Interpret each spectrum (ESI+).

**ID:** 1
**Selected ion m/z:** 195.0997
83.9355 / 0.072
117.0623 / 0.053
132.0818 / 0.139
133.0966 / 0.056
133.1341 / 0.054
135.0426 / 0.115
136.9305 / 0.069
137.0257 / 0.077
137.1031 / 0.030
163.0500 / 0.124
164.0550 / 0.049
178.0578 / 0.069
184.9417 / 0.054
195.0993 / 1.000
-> No annotation. Elutes at 173 s.

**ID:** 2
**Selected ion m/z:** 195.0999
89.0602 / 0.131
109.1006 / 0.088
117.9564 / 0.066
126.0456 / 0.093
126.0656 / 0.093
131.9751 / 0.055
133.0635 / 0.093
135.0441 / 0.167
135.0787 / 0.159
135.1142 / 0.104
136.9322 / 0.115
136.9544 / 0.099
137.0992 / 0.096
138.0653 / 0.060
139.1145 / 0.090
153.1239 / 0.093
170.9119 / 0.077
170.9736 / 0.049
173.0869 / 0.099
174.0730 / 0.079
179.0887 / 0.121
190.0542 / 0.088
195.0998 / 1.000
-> Best ion formula, uncertain: C9H16NaO3+. Elutes at 180 s.

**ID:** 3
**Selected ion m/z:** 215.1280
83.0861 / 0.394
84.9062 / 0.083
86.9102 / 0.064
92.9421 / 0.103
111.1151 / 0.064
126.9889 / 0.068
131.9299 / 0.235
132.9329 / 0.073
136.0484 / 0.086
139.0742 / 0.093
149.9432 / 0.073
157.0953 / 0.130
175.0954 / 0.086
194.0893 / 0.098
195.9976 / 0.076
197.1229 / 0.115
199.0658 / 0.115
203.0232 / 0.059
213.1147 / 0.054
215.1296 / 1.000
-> Best ion formula, uncertain: C11H19O4+. This scan alone may not settle the call. Elutes at 181 s.

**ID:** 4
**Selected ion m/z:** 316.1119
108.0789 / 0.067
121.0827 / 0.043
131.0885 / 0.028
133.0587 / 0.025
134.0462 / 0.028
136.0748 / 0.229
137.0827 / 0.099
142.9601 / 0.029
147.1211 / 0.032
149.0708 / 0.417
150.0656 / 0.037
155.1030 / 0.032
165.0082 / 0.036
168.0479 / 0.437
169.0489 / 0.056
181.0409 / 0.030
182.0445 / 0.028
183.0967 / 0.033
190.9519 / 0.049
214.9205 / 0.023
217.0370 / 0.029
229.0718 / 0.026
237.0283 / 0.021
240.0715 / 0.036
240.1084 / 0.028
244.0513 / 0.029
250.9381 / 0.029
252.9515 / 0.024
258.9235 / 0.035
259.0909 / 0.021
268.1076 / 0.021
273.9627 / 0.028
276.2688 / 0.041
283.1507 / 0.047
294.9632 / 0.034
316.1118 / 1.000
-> Tentatively Omeprazole 4-desmethylthioether, COc1ccc2nc(SCc3[nH]cc(C)c(=O)c3C)[nH]c2c1 (C16H17N3O2S, [M+H]+). Class: Benzimidazoles. Elutes at 168 s.
Fragment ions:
  m/z 316.1118 C16H18N3O2S+ precursor
  m/z 268.1076 C15H14N3O2+
  m/z 259.0909 C14H15N2OS+
  m/z 168.0479 C8H10NOS+
  m/z 149.0708 C8H9N2O+
Possible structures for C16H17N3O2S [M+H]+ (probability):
  0.60 Omeprazole 4-desmethylthioether, COc1ccc2nc(SCc3[nH]cc(C)c(=O)c3C)[nH]c2c1
  0.03 COc1ccc2nc(SCc3ncc(CO)cc3C)[nH]c2c1 (in silico)
  0.37 something else

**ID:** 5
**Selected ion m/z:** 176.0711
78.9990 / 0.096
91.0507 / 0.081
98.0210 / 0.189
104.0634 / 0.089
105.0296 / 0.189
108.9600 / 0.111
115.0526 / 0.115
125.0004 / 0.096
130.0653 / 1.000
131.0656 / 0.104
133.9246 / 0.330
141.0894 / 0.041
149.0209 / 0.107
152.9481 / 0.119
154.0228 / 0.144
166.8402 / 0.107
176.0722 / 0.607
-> Ion C10H10NO2+, likely [M+H]+ of C10H9NO2; structure open. Elutes at 174 s.

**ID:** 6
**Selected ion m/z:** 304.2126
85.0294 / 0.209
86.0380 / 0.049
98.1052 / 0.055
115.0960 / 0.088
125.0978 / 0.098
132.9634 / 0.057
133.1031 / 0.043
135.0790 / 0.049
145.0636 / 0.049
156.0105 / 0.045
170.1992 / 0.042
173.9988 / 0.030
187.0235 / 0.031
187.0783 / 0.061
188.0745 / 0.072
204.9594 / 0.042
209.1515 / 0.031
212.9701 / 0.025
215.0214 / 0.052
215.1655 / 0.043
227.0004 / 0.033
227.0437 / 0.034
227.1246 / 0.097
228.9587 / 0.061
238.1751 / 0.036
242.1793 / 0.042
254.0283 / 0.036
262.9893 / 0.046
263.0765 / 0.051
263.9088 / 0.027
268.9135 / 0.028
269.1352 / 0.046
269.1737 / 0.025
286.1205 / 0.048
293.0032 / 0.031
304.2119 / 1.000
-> Best ion formula, uncertain: C15H30NO5+. This scan alone may not settle the call. Elutes at 159 s.

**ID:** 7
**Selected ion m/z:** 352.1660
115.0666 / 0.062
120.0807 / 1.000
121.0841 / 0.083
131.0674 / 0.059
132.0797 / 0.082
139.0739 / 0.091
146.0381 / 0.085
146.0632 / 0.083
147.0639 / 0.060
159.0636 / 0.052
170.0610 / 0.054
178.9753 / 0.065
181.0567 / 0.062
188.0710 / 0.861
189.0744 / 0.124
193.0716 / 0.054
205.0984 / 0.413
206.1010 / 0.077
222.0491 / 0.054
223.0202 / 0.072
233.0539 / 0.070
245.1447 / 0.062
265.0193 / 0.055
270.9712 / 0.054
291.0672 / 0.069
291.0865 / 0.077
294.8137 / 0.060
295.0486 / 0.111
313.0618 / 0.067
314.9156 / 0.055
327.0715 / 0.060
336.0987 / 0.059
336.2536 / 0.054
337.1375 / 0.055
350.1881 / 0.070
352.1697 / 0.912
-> By mass alone: 120.0807 C8H10N+. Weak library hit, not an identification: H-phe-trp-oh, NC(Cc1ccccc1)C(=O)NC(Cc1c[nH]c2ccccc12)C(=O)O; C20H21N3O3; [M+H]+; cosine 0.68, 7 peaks. Elutes at 160 s.

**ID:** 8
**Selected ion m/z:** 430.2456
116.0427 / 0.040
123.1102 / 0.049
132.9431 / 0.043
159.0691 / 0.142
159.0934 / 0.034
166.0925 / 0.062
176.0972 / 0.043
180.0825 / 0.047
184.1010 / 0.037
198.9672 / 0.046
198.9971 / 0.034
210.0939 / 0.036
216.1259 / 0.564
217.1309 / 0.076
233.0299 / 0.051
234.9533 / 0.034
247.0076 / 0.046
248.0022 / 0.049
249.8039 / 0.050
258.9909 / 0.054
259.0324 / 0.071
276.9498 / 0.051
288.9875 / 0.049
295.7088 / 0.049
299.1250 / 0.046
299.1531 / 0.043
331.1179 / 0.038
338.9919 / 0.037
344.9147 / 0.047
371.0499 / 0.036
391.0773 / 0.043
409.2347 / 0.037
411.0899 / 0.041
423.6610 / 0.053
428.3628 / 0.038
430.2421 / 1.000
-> Best ion formula, uncertain: C21H36NO8+. This scan alone may not settle the call. Elutes at 165 s.

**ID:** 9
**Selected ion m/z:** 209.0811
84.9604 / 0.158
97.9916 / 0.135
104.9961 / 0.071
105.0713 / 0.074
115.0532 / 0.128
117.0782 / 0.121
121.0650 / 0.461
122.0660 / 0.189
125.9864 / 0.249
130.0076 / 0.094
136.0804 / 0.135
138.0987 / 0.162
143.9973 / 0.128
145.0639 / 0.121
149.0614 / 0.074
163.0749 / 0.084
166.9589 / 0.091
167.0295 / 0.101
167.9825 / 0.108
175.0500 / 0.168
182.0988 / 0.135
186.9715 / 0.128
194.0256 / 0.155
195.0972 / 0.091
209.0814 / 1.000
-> Best ion formula, uncertain: C11H13O4+. Elutes at 167 s.

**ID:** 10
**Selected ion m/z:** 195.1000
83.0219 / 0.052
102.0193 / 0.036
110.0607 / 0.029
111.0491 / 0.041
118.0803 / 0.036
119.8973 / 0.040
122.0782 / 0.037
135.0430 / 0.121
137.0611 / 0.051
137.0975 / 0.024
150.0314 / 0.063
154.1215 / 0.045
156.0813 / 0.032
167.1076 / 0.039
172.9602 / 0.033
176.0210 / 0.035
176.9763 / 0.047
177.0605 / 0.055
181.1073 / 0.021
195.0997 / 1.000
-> By mass alone: 137.0611 C8H9O2+. Elutes at 179 s.

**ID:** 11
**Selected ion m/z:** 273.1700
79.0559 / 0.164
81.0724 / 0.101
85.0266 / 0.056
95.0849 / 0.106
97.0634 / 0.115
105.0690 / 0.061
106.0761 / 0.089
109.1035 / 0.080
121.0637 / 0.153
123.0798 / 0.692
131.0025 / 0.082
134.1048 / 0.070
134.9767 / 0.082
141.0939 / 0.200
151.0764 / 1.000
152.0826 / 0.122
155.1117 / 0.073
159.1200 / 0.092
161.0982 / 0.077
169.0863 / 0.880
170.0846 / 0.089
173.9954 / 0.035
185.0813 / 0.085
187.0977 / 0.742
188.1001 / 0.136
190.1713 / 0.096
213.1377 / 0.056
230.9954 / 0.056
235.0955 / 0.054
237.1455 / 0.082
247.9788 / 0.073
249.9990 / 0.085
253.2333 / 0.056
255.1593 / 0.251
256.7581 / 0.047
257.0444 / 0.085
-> Ion C14H25O5+, likely [M+H]+ of C14H24O5; structure open. Elutes at 180 s.
Fragment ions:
  m/z 255.1593 C14H23O4+
  m/z 187.0977 C9H15O4+
  m/z 185.0813 C9H13O4+
  m/z 169.0863 C9H13O3+
  m/z 123.0798 C8H11O+
  m/z 95.0849 C7H11+
Possible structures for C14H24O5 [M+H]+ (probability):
  0.22 CC(C)CCC1(CC(=O)O)OC(C(C)(C)C)OC1=O
  0.09 CC=CCC(C(=O)OCC(C)(C)CO)C(C)C(=O)O
  0.07 CC=CCC(C(=O)O)C(C)C(=O)OCC(C)(C)CO
  0.62 something else

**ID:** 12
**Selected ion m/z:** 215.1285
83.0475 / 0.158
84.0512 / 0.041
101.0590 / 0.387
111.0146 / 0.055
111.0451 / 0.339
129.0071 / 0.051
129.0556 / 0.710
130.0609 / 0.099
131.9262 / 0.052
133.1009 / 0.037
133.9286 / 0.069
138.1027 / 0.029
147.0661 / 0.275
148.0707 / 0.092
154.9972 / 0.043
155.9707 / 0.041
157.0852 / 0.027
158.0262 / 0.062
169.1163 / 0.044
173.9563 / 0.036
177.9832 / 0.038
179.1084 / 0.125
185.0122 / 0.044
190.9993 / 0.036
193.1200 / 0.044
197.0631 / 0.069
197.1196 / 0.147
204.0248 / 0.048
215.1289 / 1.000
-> Best ion formula, uncertain: C11H19O4+. This scan alone may not settle the call. Elutes at 178 s.
Fragment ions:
  m/z 215.1289 C11H19O4+ precursor
  m/z 147.0661 C6H11O4+
  m/z 133.1009 C10H13+
  m/z 129.0556 C6H9O3+
  m/z 111.0451 C6H7O2+

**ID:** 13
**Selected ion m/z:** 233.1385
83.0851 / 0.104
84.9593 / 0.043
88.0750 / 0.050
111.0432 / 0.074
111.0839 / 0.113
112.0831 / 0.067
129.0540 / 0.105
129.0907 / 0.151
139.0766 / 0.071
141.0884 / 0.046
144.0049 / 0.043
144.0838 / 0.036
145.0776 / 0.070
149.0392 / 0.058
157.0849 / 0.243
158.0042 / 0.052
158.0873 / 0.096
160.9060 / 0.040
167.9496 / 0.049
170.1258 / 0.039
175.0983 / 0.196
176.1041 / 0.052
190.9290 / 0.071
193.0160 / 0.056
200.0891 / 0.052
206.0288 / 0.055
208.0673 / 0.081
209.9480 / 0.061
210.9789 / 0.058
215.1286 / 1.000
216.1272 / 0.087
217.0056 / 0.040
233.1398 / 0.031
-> Best ion formula, uncertain: C11H21O5+. Elutes at 181 s.
Fragment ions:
  m/z 233.1398 C11H21O5+ precursor
  m/z 215.1286 C11H19O4+
  m/z 139.0766 C8H11O2+
  m/z 129.0907 C7H13O2+
  m/z 83.0851 C6H11+
Possible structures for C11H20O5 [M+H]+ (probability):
  0.15 4-(2-hydroxypropoxycarbonyl)-2-methylhexanoic acid, CCC(CC(C)C(=O)O)C(=O)OCC(C)O
  0.06 CC1(C)OC(CO)C2OC(C)(C)OCC2O1
  0.05 bis(2,2-dimethyl-1,3-dioxolan-4-yl)methanol, CC1(C)OCC(C(O)C2COC(C)(C)O2)O1
  0.74 something else

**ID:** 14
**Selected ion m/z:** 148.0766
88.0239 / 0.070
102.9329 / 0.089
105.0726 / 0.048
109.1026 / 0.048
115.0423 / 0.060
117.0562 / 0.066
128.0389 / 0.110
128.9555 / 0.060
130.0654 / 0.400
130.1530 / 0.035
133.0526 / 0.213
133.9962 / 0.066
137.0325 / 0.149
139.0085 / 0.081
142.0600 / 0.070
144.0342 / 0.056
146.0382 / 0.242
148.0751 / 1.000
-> Ion C9H10NO+, likely [M+H]+ of C9H9NO; structure open. Elutes at 173 s.

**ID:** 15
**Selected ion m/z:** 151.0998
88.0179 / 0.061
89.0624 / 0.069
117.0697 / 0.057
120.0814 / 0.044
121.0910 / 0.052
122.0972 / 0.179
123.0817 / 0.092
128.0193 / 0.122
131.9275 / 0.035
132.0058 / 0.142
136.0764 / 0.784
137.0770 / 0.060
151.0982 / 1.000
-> By mass alone: 136.0764 C8H10NO+, 123.0817 C8H11O+, 122.0972 C8H12N+, 120.0814 C8H10N+. Elutes at 171 s.

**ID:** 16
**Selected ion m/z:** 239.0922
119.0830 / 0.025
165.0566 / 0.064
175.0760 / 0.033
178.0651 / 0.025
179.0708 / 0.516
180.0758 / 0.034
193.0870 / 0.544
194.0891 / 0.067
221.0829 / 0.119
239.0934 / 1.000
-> Ion C12H15O5+, likely [M+H]+ of C12H14O5; structure open. This scan alone may not settle the call. Elutes at 159 s.
Fragment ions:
  m/z 239.0934 C12H15O5+ precursor
  m/z 193.0870 C11H13O3+
  m/z 179.0708 C10H11O3+
  m/z 175.0760 C11H11O2+
Possible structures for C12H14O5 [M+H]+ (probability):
  0.32 3-carboxy-4-methyl-5-propylene-2-furanpropanoic acid, CC=Cc1oc(CCC(=O)O)c(C(=O)O)c1C
  0.13 3,4-dimethyl-5-carboxyethyl-2-furanacrylic acid, Cc1c(C=CC(=O)O)oc(CCC(=O)O)c1C
  0.03 CC1=CC(=O)C(CC(=O)O)(CC(=O)O)C(C)=C1
  0.03 CC1=CC=C(C)C(CC(=O)O)(CC(=O)O)C1=O
  0.49 something else

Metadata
Organism: Homo sapiens
Acquired on: maXis 4G
Preparation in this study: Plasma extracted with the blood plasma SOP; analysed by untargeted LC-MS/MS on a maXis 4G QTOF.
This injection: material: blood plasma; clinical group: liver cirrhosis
Dataset: Nobel twin study blood plasma
